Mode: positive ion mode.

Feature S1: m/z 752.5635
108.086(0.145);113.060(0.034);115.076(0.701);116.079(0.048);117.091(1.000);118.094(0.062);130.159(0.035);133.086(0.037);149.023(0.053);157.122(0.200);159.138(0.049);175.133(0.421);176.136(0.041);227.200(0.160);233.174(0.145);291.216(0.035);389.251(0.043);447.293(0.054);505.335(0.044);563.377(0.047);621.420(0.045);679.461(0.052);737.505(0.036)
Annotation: Fragments with one fitting formula: 117.091 C6H13O2+, 115.076 C6H11O2+. Formula: undetermined. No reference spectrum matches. Elutes at 4004 s.

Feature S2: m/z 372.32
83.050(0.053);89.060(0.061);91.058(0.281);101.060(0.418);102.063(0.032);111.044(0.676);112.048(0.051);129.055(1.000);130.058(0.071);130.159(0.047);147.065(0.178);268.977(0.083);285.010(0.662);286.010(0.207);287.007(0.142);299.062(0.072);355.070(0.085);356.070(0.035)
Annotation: Fragments with one fitting formula: 129.055 C6H9O3+, 111.044 C6H7O2+, 101.060 C5H9O2+, 89.060 C4H9O2+, 83.050 C5H7O+. Formula: undetermined. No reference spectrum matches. Elutes at 4007 s.

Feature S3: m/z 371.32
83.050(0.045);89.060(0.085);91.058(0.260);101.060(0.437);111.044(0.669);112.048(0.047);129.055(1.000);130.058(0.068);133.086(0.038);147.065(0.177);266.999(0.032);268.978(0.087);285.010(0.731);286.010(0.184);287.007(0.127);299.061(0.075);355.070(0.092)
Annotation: Fragments with one fitting formula: 129.055 C6H9O3+, 111.044 C6H7O2+, 101.060 C5H9O2+, 89.060 C4H9O2+. Formula: undetermined. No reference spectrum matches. Elutes at 4007 s.

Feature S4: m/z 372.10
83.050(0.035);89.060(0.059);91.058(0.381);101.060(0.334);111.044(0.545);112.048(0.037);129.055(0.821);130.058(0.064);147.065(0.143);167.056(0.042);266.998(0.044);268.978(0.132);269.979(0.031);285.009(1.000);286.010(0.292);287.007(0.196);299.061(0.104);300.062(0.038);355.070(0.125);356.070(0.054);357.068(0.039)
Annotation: Fragments with one fitting formula: 129.055 C6H9O3+, 111.044 C6H7O2+, 101.060 C5H9O2+, 89.060 C4H9O2+. Formula: undetermined. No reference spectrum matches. Elutes at 4007 s.

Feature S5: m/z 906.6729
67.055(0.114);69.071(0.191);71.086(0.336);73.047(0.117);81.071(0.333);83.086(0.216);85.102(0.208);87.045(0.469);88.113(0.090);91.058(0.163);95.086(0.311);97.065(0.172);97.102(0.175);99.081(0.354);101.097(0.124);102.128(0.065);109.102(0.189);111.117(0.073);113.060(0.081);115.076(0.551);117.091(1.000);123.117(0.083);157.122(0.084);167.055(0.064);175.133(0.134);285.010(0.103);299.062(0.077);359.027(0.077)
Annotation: Fragments with one fitting formula: 123.117 C9H15+, 117.091 C6H13O2+, 115.076 C6H11O2+, 113.060 C6H9O2+, 111.117 C8H15+, 109.102 C8H13+, 102.128 C6H16N+, 101.097 C6H13O+, 99.081 C6H11O+, 97.102 C7H13+, 97.065 C6H9O+, 95.086 C7H11+, 88.113 C5H14N+, 87.045 C4H7O2+, 85.102 C6H13+, 83.086 C6H11+, 81.071 C6H9+, 71.086 C5H11+, 69.071 C5H9+, 67.055 C5H7+. Formula: undetermined. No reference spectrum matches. Elutes at 4010 s.

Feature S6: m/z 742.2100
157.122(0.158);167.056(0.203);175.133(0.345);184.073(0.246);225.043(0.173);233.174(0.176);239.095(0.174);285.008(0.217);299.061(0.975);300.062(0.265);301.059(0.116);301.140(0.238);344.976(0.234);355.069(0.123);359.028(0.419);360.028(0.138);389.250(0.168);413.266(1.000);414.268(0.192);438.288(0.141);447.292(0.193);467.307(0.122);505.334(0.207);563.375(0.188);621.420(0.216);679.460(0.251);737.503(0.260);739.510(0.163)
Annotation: Reads as siloxane background ion. (p = 0.95). Elutes at 4012 s.

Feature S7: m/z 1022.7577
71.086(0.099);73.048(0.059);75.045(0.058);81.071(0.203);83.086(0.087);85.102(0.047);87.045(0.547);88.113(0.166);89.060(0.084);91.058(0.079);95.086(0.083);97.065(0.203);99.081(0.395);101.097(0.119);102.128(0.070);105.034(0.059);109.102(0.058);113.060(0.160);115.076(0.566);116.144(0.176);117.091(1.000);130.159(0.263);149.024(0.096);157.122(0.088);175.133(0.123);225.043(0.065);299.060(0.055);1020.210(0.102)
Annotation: Fragments with one fitting formula: 130.159 C8H20N+, 117.091 C6H13O2+, 116.144 C7H18N+, 115.076 C6H11O2+, 113.060 C6H9O2+, 109.102 C8H13+, 102.128 C6H16N+, 101.097 C6H13O+, 99.081 C6H11O+, 97.065 C6H9O+, 95.086 C7H11+, 89.060 C4H9O2+, 88.113 C5H14N+, 87.045 C4H7O2+, 83.086 C6H11+, 81.071 C6H9+, 75.045 C3H7O2+, 71.086 C5H11+. Formula: undetermined. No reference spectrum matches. Elutes at 4013 s.

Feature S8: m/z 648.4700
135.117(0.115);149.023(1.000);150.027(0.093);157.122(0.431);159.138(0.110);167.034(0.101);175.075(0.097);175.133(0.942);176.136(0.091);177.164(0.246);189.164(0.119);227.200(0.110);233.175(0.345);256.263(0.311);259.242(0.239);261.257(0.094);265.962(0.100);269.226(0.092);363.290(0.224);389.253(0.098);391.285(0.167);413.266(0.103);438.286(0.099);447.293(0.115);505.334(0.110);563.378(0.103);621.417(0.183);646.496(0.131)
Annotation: Fragments with one fitting formula: 159.138 C9H19O2+, 135.117 C10H15+. Formula: undetermined. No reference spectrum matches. Elutes at 4014 s.

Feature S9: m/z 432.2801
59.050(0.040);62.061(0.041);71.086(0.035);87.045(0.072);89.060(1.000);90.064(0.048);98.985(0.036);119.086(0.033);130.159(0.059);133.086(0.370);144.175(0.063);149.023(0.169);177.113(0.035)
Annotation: Fragments with one fitting formula: 130.159 C8H20N+, 89.060 C4H9O2+, 87.045 C4H7O2+. Possible markers: 89.060 (polyethylene glycol unit). Formula: undetermined. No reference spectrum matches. Elutes at 4015 s.

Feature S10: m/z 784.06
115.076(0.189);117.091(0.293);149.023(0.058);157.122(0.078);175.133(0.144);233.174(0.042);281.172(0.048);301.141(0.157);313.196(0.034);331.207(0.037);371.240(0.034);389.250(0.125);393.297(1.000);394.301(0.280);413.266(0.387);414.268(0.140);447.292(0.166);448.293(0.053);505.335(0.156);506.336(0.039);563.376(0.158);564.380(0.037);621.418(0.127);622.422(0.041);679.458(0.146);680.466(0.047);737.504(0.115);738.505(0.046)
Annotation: Fragments with one fitting formula: 117.091 C6H13O2+, 115.076 C6H11O2+. Formula: undetermined. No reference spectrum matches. Elutes at 4016 s.

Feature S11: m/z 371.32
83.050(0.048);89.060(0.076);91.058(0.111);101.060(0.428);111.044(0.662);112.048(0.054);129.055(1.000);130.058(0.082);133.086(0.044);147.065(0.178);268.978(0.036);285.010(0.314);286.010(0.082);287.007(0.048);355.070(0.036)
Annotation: Fragments with one fitting formula: 129.055 C6H9O3+, 111.044 C6H7O2+, 101.060 C5H9O2+, 89.060 C4H9O2+. Formula: undetermined. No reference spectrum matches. Elutes at 4018 s.

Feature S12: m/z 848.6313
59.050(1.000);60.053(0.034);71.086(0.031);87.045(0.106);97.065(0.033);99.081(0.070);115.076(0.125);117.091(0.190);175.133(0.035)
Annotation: Fragments with one fitting formula: 117.091 C6H13O2+, 115.076 C6H11O2+, 99.081 C6H11O+, 87.045 C4H7O2+, 59.050 C3H7O+. Formula: undetermined. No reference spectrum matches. Elutes at 4020 s.

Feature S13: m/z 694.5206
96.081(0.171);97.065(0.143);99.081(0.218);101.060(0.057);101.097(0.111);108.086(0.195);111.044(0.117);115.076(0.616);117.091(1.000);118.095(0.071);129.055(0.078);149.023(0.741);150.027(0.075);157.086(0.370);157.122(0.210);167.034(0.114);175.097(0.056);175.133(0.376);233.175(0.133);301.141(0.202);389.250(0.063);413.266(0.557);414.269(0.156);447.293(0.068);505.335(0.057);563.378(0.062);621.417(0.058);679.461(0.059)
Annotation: Fragments with one fitting formula: 117.091 C6H13O2+, 115.076 C6H11O2+, 111.044 C6H7O2+, 101.097 C6H13O+, 101.060 C5H9O2+, 99.081 C6H11O+, 97.065 C6H9O+, 96.081 C6H10N+. Formula: undetermined. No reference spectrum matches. Elutes at 4020 s.

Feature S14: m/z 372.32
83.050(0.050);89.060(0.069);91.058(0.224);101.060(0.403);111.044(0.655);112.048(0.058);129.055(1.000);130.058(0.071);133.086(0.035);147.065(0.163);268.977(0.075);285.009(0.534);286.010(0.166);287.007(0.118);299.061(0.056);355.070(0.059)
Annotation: Fragments with one fitting formula: 129.055 C6H9O3+, 111.044 C6H7O2+, 101.060 C5H9O2+, 89.060 C4H9O2+. Formula: undetermined. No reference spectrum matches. Elutes at 4021 s.

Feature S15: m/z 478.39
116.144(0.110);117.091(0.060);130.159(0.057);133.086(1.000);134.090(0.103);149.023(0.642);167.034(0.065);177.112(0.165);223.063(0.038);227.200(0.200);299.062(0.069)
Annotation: Fragments with one fitting formula: 117.091 C6H13O2+, 116.144 C7H18N+. Formula: undetermined. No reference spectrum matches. Elutes at 4021 s.

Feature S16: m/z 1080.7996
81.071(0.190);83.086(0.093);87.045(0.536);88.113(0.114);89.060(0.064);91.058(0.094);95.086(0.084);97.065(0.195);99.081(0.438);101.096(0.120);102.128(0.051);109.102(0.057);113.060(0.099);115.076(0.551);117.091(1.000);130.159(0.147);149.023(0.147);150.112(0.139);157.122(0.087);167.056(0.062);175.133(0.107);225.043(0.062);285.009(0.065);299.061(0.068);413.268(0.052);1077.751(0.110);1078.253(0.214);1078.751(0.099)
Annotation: Fragments with one fitting formula: 130.159 C8H20N+, 117.091 C6H13O2+, 115.076 C6H11O2+, 113.060 C6H9O2+, 109.102 C8H13+, 102.128 C6H16N+, 101.096 C6H13O+, 99.081 C6H11O+, 97.065 C6H9O+, 95.086 C7H11+, 89.060 C4H9O2+, 88.113 C5H14N+, 87.045 C4H7O2+, 83.086 C6H11+, 81.071 C6H9+. Formula: undetermined. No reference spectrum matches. Elutes at 4022 s.

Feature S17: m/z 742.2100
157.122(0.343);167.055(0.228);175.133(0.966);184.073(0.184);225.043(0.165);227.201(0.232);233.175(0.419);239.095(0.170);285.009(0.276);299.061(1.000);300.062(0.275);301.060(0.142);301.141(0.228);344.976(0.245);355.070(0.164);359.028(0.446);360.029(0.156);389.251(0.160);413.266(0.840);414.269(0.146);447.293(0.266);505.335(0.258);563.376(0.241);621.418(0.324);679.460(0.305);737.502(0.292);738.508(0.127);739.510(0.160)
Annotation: Reads as siloxane background ion. (p = 0.95). Elutes at 4023 s.

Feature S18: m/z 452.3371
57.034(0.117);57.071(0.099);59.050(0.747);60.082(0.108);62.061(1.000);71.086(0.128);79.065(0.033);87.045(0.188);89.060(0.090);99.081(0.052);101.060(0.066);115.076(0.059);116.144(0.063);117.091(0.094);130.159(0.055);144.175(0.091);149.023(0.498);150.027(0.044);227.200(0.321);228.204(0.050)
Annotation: Fragments with one fitting formula: 144.175 C9H22N+, 130.159 C8H20N+, 117.091 C6H13O2+, 116.144 C7H18N+, 115.076 C6H11O2+, 101.060 C5H9O2+, 99.081 C6H11O+, 89.060 C4H9O2+, 87.045 C4H7O2+, 71.086 C5H11+, 62.061 C2H8NO+, 60.082 C3H10N+, 59.050 C3H7O+, 57.034 C3H5O+. Formula: undetermined. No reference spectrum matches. Elutes at 4023 s.

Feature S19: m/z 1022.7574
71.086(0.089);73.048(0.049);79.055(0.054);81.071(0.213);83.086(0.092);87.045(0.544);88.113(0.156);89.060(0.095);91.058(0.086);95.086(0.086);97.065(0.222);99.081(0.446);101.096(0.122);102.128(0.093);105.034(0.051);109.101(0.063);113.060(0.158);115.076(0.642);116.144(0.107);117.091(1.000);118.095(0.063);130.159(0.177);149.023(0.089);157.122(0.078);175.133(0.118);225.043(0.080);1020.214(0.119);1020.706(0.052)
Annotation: Fragments with one fitting formula: 130.159 C8H20N+, 117.091 C6H13O2+, 116.144 C7H18N+, 115.076 C6H11O2+, 113.060 C6H9O2+, 109.101 C8H13+, 102.128 C6H16N+, 101.096 C6H13O+, 99.081 C6H11O+, 97.065 C6H9O+, 95.086 C7H11+, 89.060 C4H9O2+, 88.113 C5H14N+, 87.045 C4H7O2+, 83.086 C6H11+, 81.071 C6H9+, 79.055 C6H7+, 71.086 C5H11+. Formula: undetermined. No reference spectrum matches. Elutes at 4025 s.

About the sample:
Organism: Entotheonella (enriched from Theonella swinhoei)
MS platform: Q Exactive
Study design: Extracts of the marine sponge Theonella swinhoei (yellow chemotype) were compared with extracts of Entotheonella-enriched cell fractions obtained by differential centrifugation. The aim was to show which sponge natural products are associated with the Entotheonella symbiont.
Title: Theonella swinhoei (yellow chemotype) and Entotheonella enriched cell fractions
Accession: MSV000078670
